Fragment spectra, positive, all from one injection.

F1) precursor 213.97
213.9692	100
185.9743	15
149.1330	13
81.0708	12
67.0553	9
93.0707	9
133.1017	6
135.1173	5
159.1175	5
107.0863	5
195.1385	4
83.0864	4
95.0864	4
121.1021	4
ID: Formula: undetermined. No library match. Elutes at 2.2 min.

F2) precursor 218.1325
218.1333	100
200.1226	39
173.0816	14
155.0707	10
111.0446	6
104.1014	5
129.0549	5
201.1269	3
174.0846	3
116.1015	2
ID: Formula: undetermined. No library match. Elutes at 2.5 min.

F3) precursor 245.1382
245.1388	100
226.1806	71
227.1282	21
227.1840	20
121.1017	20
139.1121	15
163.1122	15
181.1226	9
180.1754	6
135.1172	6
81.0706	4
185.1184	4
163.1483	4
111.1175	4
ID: Low-mass fragments fit 139.1121 C9H15O+, 135.1172 C10H15+, 121.1017 C9H13+, 111.1175 C8H15+, 81.0706 C6H9+. Formula: undetermined. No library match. Elutes at 2.1 min.

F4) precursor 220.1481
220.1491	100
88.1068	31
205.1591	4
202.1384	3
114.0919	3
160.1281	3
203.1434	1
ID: Low-mass fragments fit 114.0919 C6H12NO+. Formula: undetermined. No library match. Elutes at 2.2 min.

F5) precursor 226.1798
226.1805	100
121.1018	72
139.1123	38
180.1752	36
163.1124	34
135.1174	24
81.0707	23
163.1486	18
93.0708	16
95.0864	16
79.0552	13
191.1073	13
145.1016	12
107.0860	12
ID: Low-mass fragments fit 163.1486 C12H19+, 139.1123 C9H15O+, 135.1174 C10H15+, 121.1018 C9H13+, 107.0860 C8H11+, 95.0864 C7H11+, 93.0708 C7H9+, 81.0707 C6H9+. Formula: undetermined. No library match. Elutes at 2.1 min.

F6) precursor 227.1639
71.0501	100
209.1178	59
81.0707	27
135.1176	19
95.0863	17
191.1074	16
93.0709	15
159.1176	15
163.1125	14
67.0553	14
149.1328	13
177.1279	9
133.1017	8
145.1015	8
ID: Low-mass fragments fit 149.1328 C11H17+, 135.1176 C10H15+, 95.0863 C7H11+, 81.0707 C6H9+. Formula: undetermined. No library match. Elutes at 2.0 min.

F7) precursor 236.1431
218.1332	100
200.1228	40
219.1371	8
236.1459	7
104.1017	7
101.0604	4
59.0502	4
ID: Formula: undetermined. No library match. Elutes at 2.5 min.

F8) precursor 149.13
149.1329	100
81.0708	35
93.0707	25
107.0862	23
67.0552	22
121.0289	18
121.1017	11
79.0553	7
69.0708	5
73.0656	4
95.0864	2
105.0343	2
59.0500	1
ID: Low-mass fragments fit 73.0656 C4H9O+, 69.0708 C5H9+. Formula: undetermined. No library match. Elutes at 2.0 min.

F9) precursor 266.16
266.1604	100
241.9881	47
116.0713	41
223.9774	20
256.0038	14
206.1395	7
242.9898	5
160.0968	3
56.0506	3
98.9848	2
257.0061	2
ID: Low-mass fragments fit 116.0713 C5H10NO2+. Formula: undetermined. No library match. Elutes at 2.0 min.

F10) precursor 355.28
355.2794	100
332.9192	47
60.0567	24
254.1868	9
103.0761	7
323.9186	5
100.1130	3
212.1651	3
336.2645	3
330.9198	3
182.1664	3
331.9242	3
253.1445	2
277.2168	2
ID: Low-mass fragments fit 103.0761 C5H11O2+, 100.1130 C6H14N+. Formula: undetermined. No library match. Elutes at 4.7 min.

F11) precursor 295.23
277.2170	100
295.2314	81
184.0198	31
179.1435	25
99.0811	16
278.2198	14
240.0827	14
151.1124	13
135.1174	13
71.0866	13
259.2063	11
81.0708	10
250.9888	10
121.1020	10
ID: Formula: undetermined. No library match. Elutes at 2.4 min.

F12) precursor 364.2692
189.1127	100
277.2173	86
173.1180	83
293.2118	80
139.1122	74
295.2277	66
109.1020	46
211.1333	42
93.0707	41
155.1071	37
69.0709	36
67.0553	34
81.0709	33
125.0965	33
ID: Low-mass fragments fit 173.1180 C9H17O3+, 155.1071 C9H15O2+, 139.1122 C9H15O+, 125.0965 C8H13O+, 109.1020 C8H13+, 93.0707 C7H9+. Formula: undetermined. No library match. Elutes at 2.1 min.

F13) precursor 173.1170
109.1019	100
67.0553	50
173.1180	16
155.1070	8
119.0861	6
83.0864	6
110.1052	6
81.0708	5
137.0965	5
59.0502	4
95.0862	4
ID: Low-mass fragments fit 155.1070 C9H15O2+, 109.1019 C8H13+, 83.0864 C6H11+. Formula: undetermined. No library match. Elutes at 2.1 min.

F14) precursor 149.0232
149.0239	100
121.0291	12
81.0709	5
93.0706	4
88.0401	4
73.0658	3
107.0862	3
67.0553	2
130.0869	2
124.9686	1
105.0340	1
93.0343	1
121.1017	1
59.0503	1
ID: Low-mass fragments fit 93.0343 C6H5O+, 88.0401 C3H6NO2+. Formula: undetermined. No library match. Elutes at 2.2 min.

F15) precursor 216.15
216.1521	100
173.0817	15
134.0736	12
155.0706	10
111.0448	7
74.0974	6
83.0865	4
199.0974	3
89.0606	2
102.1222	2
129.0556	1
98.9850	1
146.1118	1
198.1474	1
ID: Formula: undetermined. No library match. Elutes at 3.9 min.

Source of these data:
MS platform: Q Exactive
Preparation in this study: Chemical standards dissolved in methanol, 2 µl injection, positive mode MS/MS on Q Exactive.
Run details: extract: methanol; run type: standard; material: chemical standards of root exudate compounds; method: positive mode MS/MS, Q Exactive, 2 µl injection
Project: Library of exudate compounds
